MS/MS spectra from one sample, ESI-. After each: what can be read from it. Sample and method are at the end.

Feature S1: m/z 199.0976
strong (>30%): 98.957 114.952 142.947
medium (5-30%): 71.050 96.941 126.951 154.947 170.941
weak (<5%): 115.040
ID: Tentative composition C10H15O4-. Much of the strong signal is not assigned to this ion.

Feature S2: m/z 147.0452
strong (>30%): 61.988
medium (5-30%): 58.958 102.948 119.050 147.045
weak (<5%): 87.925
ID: Tentative composition C9H7O2-. Much of the strong signal is not assigned to this ion.

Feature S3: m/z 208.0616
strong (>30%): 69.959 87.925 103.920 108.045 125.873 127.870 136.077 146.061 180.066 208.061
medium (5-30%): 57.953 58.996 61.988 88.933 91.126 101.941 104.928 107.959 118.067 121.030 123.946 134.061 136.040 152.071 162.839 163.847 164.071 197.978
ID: Composition C10H10NO4-; not identified further. Much of the strong signal is not assigned to this ion.

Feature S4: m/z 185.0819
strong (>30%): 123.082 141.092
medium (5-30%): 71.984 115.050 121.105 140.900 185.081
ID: Likely formula C9H14O4 ([M-H]-, ion C9H13O4-).
Peak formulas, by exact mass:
  123.082 = C8H11O-
  141.092 = C8H13O2-
  185.081 = C9H13O4- (precursor)

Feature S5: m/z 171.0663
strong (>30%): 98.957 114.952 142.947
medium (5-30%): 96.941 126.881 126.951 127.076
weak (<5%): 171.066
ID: Likely formula C8H12O4 ([M-H]-, ion C8H11O4-). Much of the strong signal is not assigned to this ion.

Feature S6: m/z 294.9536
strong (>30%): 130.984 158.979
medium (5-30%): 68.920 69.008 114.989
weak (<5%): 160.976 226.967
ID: Likely inorganic or metal-containing ion.

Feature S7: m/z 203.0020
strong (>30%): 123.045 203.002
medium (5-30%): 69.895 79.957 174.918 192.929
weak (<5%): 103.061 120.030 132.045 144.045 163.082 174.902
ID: Precursor loses SO3 to 123.045. Formula candidates: C7H7O5S- 0.85. The first would be C7H8O5S as [M-H]-. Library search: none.

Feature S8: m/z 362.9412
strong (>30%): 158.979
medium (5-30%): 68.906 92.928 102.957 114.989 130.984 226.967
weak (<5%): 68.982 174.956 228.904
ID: Likely inorganic or metal-containing ion.

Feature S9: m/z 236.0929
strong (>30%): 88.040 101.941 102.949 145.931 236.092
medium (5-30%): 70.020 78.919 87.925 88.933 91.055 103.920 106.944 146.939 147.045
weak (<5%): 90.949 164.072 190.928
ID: Tentative composition C12H14NO4-. This spectrum alone may not be enough to confirm it. Much of the strong signal is not assigned to this ion.

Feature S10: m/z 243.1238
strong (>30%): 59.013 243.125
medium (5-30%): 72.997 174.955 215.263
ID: Likely formula C12H20O5 ([M-H]-, ion C12H19O5-).
Peak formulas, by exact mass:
  59.013 = C2H3O2-
  243.125 = C12H19O5- (precursor)

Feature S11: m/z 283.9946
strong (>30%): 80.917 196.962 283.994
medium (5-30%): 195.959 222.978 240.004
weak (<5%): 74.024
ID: Likely inorganic or metal-containing ion.

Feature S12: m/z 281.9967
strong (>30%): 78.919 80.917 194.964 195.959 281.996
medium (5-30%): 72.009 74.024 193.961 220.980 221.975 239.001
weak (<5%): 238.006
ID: Likely inorganic or metal-containing ion.

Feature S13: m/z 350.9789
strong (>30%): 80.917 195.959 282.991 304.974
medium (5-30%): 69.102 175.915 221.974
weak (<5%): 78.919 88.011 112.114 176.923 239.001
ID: Likely inorganic or metal-containing ion.

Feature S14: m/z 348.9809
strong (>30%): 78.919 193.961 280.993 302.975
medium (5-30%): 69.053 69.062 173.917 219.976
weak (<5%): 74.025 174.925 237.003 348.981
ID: Likely inorganic or metal-containing ion.

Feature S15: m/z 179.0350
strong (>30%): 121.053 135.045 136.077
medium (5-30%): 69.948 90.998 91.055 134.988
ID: Likely formula C9H8O4 ([M-H]-, ion C9H7O4-). Much of the strong signal is not assigned to this ion.

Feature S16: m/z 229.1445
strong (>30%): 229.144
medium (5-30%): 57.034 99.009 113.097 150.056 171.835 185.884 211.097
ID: Likely formula C12H22O4 ([M-H]-, ion C12H21O4-).
